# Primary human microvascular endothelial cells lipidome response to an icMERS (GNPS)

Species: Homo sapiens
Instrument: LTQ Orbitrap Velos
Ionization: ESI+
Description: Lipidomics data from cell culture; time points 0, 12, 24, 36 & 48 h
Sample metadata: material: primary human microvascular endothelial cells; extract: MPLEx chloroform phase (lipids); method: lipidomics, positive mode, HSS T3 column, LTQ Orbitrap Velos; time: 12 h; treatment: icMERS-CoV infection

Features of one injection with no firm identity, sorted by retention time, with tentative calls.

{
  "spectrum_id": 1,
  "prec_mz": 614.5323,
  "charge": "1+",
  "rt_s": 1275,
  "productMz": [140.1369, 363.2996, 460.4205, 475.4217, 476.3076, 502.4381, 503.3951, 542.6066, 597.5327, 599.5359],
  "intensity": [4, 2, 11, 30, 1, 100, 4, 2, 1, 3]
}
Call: Candidate ion formulas, none certain: C36H72NO6+ (55% of fragment height). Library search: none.

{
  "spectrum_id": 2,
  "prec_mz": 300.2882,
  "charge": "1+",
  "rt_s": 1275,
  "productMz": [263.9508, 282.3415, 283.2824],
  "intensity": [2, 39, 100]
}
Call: Composition C18H38NO2+; not identified further. Much of the strong signal is not assigned to this ion.

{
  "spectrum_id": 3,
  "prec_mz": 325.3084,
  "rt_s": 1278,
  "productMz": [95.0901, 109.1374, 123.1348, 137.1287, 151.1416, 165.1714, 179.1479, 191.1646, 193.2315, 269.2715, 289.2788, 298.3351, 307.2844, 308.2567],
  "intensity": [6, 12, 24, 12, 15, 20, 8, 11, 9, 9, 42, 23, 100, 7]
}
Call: Best ion formula, uncertain: C21H41O2+. This scan alone may not settle the call. Much of the strong signal is not assigned to this ion.

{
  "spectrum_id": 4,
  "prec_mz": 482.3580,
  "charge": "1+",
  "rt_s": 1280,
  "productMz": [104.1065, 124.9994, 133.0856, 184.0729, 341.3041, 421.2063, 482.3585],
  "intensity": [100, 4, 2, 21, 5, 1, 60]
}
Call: Probably LPC O-16:0, C24H52NO6P, as [M+H]+. Confidence 0.83.
Peak assignments: 104.1065 C5H14NO+; 184.0729 C5H15NO4P+; 341.3041 C21H41O3+; 482.3585 C24H53NO6P+ precursor

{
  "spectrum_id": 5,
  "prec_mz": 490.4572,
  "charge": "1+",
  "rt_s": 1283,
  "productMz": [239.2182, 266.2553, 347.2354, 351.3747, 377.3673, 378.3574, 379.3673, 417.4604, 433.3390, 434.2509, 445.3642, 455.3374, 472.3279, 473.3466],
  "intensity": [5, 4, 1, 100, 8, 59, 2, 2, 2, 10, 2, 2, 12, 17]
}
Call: Composition C28H56N7+; not identified further. This scan alone may not settle the call.

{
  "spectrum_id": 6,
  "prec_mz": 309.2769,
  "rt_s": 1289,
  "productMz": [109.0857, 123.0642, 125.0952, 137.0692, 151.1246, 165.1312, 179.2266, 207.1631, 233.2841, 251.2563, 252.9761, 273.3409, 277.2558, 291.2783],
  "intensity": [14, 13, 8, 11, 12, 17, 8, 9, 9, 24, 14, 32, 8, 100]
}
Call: Best ion formula, uncertain: C20H37O2+. This scan alone may not settle the call. Much of the strong signal is not assigned to this ion.

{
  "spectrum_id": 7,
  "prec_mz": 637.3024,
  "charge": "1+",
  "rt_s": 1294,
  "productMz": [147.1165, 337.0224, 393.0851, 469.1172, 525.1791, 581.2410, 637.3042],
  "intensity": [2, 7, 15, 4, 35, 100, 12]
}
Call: Mass differences fit C4H8 to 581.2410. Candidate ion formulas, none certain: C29H49O15+ (100% of fragment height). The first would be C29H48O15 as [M+H]+. Assuming C29H49O15+: main product ions: 581.2410 C25H41O15+, 525.1791 C21H33O15+, 393.0851 C11H21O15+, 337.0224 C7H13O15+. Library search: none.

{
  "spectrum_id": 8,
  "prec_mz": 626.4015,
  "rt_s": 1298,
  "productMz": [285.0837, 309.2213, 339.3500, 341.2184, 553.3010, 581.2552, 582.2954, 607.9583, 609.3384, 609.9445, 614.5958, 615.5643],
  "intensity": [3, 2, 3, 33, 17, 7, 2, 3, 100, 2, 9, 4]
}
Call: Composition C37H56NO7+; not identified further. This scan alone may not settle the call. Much of the strong signal is not assigned to this ion.

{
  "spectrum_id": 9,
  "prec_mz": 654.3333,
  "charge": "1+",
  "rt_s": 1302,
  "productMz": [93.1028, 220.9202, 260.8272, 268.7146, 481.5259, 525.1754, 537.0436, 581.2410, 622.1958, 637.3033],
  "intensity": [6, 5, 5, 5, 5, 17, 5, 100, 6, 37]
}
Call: Candidate ion formulas, none certain: C30H56NO10S2+ (50% of fragment height); C42H44N3O4+ (44% of fragment height). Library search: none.

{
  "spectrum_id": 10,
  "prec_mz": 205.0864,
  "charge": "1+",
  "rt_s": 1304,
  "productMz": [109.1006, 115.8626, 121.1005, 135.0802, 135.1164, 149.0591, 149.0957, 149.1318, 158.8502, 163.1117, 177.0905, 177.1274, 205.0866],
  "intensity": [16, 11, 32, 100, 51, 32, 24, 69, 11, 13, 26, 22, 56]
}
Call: Best ion formula, uncertain: C12H13O3+. Confidence 0.71.
Peak assignments: 121.1005 C9H13+ (C3O3 lost); 135.0802 C9H11O+ (C3H2O2 lost); 149.0591 C9H9O2+ (C3H4O lost); 149.0957 C10H13O+ (C2O2 lost); 177.0905 C11H13O2+ (CO lost); 205.0866 C12H13O3+ precursor

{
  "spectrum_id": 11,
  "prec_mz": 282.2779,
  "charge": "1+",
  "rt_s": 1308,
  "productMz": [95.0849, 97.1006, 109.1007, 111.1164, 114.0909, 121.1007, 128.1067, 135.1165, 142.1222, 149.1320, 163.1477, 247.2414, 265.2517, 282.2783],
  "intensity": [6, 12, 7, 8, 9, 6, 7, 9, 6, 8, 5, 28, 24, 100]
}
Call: A weak lead: FA 18:1 amide, C18H35NO, [M+H]+. Confidence 0.53.
Peak assignments: 95.0849 C7H11+; 97.1006 C7H13+; 109.1007 C8H13+; 111.1164 C8H15+; 114.0909 C6H12NO+; 121.1007 C9H13+; 128.1067 C7H14NO+; 135.1165 C10H15+; 142.1222 C8H16NO+; 149.1320 C11H17+; 247.2414 C18H31+ (H2O + NH3 lost); 265.2517 C18H33O+ (NH3 lost); 282.2783 C18H36NO+ precursor

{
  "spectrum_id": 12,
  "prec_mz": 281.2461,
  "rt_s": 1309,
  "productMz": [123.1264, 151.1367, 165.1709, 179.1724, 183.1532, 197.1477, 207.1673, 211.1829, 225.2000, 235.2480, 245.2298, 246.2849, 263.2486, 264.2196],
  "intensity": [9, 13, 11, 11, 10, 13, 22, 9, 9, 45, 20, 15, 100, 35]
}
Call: Composition C18H33O2+; not identified further. This scan alone may not settle the call. Much of the strong signal is not assigned to this ion.

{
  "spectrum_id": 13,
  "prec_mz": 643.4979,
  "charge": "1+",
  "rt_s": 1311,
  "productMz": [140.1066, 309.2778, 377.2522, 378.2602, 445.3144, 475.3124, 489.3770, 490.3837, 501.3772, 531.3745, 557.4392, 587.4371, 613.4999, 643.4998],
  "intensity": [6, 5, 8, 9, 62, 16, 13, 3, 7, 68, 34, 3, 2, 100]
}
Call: Small ions: 140.1066 C8H14NO+. Candidate ion formulas, none certain: C34H67N4O7+ (96% of fragment height). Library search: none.

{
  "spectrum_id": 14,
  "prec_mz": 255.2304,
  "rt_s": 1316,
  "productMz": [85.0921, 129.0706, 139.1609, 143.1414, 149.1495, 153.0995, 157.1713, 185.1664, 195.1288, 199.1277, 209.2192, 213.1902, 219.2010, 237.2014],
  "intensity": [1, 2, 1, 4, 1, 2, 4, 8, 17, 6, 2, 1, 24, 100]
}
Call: Composition C16H31O2+; not identified further. This scan alone may not settle the call. Much of the strong signal is not assigned to this ion.

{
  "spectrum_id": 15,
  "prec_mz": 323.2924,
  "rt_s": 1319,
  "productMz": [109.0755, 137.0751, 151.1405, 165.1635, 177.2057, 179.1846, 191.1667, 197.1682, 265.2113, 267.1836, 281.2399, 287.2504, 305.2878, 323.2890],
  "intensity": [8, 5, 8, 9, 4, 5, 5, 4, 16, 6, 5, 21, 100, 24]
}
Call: Best ion formula, uncertain: C21H39O2+. This scan alone may not settle the call. Much of the strong signal is not assigned to this ion.
